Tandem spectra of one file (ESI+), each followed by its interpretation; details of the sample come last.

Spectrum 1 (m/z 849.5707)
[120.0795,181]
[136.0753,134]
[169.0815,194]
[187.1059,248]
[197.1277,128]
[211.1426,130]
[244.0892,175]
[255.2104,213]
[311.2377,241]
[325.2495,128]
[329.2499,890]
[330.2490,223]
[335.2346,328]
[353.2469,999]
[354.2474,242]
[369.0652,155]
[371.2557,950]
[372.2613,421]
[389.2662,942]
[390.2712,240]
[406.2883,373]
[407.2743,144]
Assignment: Low-mass fragments fit 136.0753 C8H10NO+. Retention 4.1 min.

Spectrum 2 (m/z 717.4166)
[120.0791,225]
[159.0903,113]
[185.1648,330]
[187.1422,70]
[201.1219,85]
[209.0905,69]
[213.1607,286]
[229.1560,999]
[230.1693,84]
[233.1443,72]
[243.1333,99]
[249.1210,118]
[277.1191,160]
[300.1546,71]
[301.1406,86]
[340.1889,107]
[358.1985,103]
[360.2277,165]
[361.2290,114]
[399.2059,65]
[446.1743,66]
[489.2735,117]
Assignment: Ion C36H57N6O9+, likely [M+H]+ of C36H56N6O9; structure open. A better scan would help confirm this. Retention 4.0 min.
Assigned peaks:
185.1648 = C10H21N2O+
213.1607 = C11H21N2O2+
243.1333 = C11H19N2O4+
300.1546 = C13H22N3O5+
301.1406 = C14H17N6O2+
360.2277 = C20H30N3O3+
489.2735 = C27H39NO7+•

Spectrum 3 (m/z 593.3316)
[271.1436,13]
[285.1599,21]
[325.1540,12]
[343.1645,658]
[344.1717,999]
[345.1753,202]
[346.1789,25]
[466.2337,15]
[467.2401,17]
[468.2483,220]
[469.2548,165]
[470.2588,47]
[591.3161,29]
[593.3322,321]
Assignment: Ion C33H45N4O6+, likely [M+H]+ of C33H44N4O6; structure open. Retention 4.1 min.

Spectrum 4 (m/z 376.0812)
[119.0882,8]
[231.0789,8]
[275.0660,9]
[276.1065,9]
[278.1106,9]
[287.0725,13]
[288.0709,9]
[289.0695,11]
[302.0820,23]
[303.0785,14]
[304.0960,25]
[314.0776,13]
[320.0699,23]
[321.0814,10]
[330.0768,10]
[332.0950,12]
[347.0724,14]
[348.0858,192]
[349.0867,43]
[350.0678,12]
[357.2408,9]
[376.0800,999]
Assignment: Ion C21H14NO6+, likely [M+H]+ of C21H13NO6; structure open. Retention 4.0 min.
Assigned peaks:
302.0820 = C19H12NO3+ loss of C2H2O3
304.0960 = C19H14NO3+ loss of C2O3
330.0768 = C20H12NO4+ loss of CH2O2
348.0858 = C20H14NO5+ loss of CO
376.0800 = C21H14NO6+ precursor
Candidates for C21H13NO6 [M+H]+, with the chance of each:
O=CNc1cccc2c1C(=O)OC21c2ccc(O)cc2Oc2cc(O)ccc21 6%
4-(3-amino-6-oxoxanthen-9-yl)benzene-1,3-dicarboxylic acid, Nc1ccc2c(-c3ccc(C(=O)O)cc3C(=O)O)c3ccc(=O)cc-3oc2c1 5%
O=CNc1ccc2c(c1)C1(OC2=O)c2ccc(O)cc2Oc2cc(O)ccc21 (in silico) 4%
O=CNc1ccc2c(c1)C(=O)OC21c2ccc(O)cc2Oc2cc(O)ccc21 3%
none of these 82%

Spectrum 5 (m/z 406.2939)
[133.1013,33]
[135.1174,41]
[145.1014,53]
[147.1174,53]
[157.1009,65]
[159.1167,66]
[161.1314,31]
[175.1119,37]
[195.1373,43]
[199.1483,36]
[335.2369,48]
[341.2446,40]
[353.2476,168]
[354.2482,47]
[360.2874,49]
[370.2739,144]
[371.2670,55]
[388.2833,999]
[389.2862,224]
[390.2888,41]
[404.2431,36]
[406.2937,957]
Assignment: Ion C24H40NO4+, likely [M+H]+ of C24H39NO4; structure open. Retention 4.2 min.

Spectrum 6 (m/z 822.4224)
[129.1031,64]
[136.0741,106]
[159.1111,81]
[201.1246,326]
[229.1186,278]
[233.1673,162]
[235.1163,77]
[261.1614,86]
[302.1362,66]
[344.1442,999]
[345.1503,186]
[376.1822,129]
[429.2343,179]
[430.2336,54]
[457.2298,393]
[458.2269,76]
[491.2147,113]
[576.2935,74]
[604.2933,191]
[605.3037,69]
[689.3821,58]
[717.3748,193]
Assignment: Ion C38H60N7O13+, likely [M+H]+ of C38H59N7O13; structure open. Retention 4.1 min.
Assigned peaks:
129.1031 = C6H13N2O+
136.0741 = C6H8N4+•
229.1186 = C10H17N2O4+
302.1362 = C13H16N7O2+
457.2298 = C20H33N4O8+
491.2147 = C23H31N4O8+
604.2933 = C24H42N7O11+
605.3037 = C26H45N4O12+

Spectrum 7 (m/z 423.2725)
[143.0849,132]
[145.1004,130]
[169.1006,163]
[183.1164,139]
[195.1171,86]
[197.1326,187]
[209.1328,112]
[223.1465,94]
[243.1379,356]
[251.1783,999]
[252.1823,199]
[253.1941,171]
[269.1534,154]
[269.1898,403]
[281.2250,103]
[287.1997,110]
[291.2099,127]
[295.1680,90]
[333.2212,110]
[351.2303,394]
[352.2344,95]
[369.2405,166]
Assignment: Ion C24H39O6+, likely [M+H]+ of C24H38O6; structure open. Some main peaks are unassigned, so the spectrum may be mixed. Retention 4.2 min.

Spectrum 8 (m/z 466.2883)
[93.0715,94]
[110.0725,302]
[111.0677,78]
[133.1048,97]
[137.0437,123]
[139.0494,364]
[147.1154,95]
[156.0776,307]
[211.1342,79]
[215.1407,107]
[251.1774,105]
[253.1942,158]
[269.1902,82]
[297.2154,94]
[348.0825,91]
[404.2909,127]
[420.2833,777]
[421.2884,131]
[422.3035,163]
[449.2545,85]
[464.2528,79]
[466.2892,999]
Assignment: Losses from the precursor: CH2O2 to 420.2833. Retention 4.2 min.

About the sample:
Sample origin: Mus musculus
Mass spectrometer: impact
Sample: material: caecum tissue; method: C18 RP-UHPLC, Bruker Maxis Impact, positive ESI; extract: methanol-water (1:1); health: healthy
Dataset: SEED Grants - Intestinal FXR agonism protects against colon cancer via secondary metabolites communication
Tags: SEED Grants, Mouse, GNPS, Metabolomics
